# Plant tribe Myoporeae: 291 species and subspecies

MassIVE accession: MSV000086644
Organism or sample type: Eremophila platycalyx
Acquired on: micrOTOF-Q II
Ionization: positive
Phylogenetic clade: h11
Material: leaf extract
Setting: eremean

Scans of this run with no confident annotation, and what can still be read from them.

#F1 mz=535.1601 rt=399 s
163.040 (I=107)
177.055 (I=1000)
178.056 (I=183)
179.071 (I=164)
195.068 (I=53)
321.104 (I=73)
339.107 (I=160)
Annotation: Likely formula C22H30O15 ([M+H]+, ion C22H31O15+). Estimated probability 0.81.
Fragment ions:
- 339.107 C16H19O8+
- 321.104 C9H21O12+
- 179.071 C10H11O3+
- 177.055 C10H9O3+
- 163.040 C9H7O3+
Chance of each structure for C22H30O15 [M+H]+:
- COc1ccc(C=CC(=O)OCC2OC(OCC(O)C(O)C(O)C(O)C(=O)O)C(O)C(O)C2O)cc1O (in silico), p=13%
- something else, p=87%

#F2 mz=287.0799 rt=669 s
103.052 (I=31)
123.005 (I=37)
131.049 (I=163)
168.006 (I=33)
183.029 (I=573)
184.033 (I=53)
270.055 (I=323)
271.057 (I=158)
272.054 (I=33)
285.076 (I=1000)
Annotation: Reads as metal adduct ion. Estimated probability 0.58.

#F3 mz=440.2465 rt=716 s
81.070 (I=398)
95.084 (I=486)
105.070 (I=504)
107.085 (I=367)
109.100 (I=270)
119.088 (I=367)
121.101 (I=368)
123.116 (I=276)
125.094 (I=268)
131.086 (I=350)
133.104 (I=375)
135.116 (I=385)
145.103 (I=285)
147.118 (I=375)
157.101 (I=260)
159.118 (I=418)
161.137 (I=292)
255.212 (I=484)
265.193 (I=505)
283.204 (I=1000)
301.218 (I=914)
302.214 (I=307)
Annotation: Likely formula C23H37NO5S ([M+H]+, ion C23H38NO5S+). Estimated probability 0.71.
Fragment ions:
- 283.204 C20H27O+
- 265.193 C20H25+
- 161.137 C9H21S+
- 159.118 C12H15+
- 157.101 C12H13+
- 147.118 C11H15+
- 145.103 C8H17S+
- 135.116 C10H15+
- 133.104 C7H17S+
- 131.086 C10H11+
- 123.116 C9H15+
- 121.101 C9H13+
- 119.088 C6H15S+
- 109.100 C8H13+
- 107.085 C8H11+
- 105.070 C8H9+
- 95.084 C7H11+
- 81.070 C6H9+
